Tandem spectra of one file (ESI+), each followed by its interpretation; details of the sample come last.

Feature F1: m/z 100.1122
41.0394	4	C3H5+
42.0332	5	C2H4N+
44.0503	100	C2H6N+
55.0543	41	C4H7+
55.9348	12
58.0288	35
69.0338	7
70.0645	8	C4H8N+
71.9289	13
72.0810	49	C4H10N+
72.9365	17
82.0650	8
83.0855	19	C6H11+
100.1118	27	precursor
Result: Tentative composition C6H14N+. This spectrum alone may not be enough to confirm it. Confidence 0.84.
Chance of each structure for C6H13N [M+H]+: CC1CCCCN1 9%; Cyclohexylamine, NC1CCCCC1 5%; not listed 86%

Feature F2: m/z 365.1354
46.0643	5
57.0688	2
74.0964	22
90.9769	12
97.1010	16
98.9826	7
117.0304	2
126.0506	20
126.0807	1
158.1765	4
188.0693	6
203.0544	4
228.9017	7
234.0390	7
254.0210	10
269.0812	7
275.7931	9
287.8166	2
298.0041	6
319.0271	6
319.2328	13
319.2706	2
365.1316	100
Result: Fragments with one fitting formula: 97.1010 C7H13+, 74.0964 C4H12N+, 46.0643 C2H8N+.

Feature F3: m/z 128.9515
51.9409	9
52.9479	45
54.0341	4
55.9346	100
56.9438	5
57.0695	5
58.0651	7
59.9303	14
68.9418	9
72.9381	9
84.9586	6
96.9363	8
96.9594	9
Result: Reads as inorganic or metal-containing ion. Confidence 0.80.

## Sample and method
Organism: Homo sapiens
MS platform: 6545 Q-TOF LC/MS
Study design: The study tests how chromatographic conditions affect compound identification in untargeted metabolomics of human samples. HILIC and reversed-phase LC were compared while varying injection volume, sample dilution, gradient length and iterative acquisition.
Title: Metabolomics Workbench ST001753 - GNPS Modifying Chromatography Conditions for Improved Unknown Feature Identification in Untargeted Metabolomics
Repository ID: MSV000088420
